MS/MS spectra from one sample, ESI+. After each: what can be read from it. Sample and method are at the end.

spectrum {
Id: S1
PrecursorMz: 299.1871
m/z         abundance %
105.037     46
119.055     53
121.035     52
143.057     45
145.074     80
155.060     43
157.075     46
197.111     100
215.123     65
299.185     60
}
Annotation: Formula: undetermined. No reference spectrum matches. Retention time: 232 s.

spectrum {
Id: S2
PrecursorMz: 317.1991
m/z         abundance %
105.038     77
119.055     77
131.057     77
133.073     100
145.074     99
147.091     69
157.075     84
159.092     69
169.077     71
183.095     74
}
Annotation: Small ions: 157.075 C10H9N2+. Formula: undetermined. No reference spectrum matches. Retention time: 251 s.

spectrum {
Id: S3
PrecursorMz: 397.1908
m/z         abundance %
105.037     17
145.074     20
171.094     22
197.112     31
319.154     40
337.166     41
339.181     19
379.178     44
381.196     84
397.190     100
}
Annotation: Formula: undetermined. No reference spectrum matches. Retention time: 229 s.

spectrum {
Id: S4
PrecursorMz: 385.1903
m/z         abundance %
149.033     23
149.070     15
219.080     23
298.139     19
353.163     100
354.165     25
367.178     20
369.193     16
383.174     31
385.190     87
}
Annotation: Neutral losses: H2O to 367.178, CH4O to 353.163. Formula: undetermined. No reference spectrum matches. Retention time: 241 s.

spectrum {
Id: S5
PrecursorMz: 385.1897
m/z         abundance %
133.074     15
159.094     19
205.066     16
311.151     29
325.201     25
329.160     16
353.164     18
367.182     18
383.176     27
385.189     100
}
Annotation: Formula: undetermined. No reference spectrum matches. Retention time: 253 s.

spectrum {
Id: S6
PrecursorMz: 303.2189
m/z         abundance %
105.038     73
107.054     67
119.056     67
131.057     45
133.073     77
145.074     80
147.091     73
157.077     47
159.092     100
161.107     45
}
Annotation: Small ions: 157.077 C10H9N2+. Formula: undetermined. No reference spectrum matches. Retention time: 224 s.

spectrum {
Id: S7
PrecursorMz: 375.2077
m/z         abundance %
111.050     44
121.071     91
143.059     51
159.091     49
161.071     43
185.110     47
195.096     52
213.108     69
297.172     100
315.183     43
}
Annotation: Formula: undetermined. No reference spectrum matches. Retention time: 249 s.

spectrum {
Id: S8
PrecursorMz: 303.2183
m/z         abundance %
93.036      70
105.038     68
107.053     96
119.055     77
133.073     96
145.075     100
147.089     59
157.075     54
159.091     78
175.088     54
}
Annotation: Formula: undetermined. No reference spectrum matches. Retention time: 239 s.

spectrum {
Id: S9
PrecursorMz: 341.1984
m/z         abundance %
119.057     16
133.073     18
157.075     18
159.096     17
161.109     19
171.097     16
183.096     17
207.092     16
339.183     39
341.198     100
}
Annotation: Small ions: 157.075 C10H9N2+. Formula: undetermined. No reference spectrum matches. Retention time: 240 s.

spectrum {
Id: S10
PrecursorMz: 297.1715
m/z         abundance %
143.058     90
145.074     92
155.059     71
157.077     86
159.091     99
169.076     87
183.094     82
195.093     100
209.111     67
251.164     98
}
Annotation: Formula: undetermined. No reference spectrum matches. Retention time: 229 s.

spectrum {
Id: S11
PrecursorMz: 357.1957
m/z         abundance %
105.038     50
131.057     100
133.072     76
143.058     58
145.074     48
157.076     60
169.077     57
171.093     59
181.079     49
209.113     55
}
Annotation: Small ions: 157.076 C10H9N2+. Formula: undetermined. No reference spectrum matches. Retention time: 276 s.

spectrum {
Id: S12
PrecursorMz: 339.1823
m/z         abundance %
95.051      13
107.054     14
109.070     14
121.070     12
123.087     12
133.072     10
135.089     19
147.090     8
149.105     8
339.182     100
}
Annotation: Formula: undetermined. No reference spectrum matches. Retention time: 273 s.

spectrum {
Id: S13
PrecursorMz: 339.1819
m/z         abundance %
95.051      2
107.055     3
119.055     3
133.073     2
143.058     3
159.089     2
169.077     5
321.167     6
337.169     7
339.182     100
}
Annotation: Tentative composition C18H27O6+. May be an in-source fragment. Retention time: 260 s.

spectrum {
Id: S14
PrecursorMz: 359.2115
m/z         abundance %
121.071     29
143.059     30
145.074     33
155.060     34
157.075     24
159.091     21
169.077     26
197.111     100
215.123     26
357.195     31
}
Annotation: Small ions: 169.077 C11H9N2+. Formula: undetermined. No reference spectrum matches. Retention time: 230 s.

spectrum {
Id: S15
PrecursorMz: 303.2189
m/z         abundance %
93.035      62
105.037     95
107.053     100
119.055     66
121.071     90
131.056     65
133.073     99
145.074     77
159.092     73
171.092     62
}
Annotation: Small ions: 171.092 C11H11N2+. Formula: undetermined. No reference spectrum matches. Retention time: 242 s.

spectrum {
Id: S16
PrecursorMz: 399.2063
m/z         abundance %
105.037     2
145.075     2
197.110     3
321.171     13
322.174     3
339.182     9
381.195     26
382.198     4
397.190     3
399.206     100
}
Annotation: Neutral losses: H2O to 381.195. Formula: undetermined. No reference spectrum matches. Retention time: 233 s.

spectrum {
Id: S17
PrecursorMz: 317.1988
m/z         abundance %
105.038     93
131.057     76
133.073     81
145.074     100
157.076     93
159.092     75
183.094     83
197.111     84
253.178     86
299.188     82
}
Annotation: Neutral losses: H2O to 299.188. Small ions: 157.076 C10H9N2+. Formula: undetermined. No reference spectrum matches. Retention time: 248 s.

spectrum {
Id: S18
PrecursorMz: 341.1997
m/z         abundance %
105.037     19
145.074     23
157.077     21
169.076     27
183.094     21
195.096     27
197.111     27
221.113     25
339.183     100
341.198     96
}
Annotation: Small ions: 169.076 C11H9N2+. Formula: undetermined. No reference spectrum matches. Retention time: 237 s.

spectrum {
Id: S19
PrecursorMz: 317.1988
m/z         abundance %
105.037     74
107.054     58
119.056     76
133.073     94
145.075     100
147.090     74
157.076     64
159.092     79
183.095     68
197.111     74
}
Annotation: Small ions: 157.076 C10H9N2+. Formula: undetermined. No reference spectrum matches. Retention time: 252 s.

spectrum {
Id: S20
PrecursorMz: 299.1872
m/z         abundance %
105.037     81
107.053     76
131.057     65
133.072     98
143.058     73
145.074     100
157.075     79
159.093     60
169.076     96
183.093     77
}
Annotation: Small ions: 169.076 C11H9N2+. Formula: undetermined. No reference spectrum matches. Retention time: 273 s.

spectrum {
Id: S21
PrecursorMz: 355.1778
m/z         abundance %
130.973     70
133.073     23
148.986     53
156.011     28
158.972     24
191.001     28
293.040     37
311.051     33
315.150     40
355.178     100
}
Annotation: Probably not a sample metabolite as such: calcium adduct ion, CaC15H32O5Na+. Retention time: 261 s.

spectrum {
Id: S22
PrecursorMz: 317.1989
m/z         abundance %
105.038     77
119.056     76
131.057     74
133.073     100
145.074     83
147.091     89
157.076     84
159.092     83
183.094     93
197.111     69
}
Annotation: Small ions: 157.076 C10H9N2+. Formula: undetermined. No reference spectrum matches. Retention time: 243 s.

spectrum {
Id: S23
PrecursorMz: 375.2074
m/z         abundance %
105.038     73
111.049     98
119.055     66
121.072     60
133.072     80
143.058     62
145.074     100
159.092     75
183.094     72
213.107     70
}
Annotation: Formula: undetermined. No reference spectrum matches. Retention time: 232 s.

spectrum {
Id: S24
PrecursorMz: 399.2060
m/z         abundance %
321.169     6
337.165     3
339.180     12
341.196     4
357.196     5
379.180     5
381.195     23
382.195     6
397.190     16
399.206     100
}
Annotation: Neutral losses: H2O to 381.195, C2H2O to 357.196. Formula: undetermined. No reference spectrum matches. Retention time: 230 s.

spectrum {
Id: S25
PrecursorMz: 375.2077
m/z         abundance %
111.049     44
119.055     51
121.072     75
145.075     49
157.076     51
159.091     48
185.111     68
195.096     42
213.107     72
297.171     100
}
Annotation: Small ions: 157.076 C10H9N2+. Formula: undetermined. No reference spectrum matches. Retention time: 251 s.

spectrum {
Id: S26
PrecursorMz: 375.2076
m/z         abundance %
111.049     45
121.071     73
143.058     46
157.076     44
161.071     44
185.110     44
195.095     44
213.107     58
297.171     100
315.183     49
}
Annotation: Small ions: 157.076 C10H9N2+. Formula: undetermined. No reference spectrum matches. Retention time: 245 s.

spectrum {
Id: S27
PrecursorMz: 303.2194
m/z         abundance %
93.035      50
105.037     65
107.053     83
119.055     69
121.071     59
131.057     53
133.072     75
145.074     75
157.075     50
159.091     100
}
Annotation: Small ions: 157.075 C10H9N2+. Formula: undetermined. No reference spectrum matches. Retention time: 225 s.

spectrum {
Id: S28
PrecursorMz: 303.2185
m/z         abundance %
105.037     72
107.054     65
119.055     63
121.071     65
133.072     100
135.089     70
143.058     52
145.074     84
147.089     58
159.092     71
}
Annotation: Formula: undetermined. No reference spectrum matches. Retention time: 240 s.

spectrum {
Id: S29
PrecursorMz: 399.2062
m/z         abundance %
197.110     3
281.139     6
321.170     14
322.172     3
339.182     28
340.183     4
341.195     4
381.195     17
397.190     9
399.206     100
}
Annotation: Neutral losses: H2O to 381.195. Formula: undetermined. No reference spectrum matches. Retention time: 236 s.

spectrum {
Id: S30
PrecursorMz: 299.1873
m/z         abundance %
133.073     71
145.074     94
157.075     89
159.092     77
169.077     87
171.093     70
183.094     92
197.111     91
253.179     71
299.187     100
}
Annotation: Small ions: 157.075 C10H9N2+. Formula: undetermined. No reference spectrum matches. Retention time: 262 s.

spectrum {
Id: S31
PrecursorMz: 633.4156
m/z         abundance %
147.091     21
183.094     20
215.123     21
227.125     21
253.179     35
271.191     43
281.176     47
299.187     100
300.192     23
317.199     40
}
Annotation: The ion is C40H57O6+. Another ion of the same compound would help confirm this. Retention time: 269 s.

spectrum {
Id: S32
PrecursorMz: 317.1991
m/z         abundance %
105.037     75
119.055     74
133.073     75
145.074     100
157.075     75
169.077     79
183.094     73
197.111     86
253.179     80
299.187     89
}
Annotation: Neutral losses: H2O to 299.187. Formula: undetermined. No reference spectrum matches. Retention time: 246 s.

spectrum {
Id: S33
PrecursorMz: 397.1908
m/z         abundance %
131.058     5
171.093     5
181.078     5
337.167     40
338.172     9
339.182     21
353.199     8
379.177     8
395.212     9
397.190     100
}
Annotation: Formula: undetermined. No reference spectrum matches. Retention time: 223 s.

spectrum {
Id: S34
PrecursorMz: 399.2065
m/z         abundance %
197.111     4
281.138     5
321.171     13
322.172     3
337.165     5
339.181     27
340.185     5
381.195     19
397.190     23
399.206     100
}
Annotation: Neutral losses: H2O to 381.195. Formula: undetermined. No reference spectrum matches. Retention time: 235 s.

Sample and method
Organism or sample type: Sarcophyton glaucum
Acquired on: maXis
Preparation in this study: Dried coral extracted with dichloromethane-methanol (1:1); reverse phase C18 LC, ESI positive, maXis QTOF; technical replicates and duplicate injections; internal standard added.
Sample metadata: method: C18 reverse phase, ESI positive, maXis; strain: S. glaucum clade F; material: soft coral crude extract; latitude and longitude as deposited: 7.70 N, 134.56 E; extract: dichloromethane-methanol (1:1)
Data set: Sarcophyton coral samples from Palau
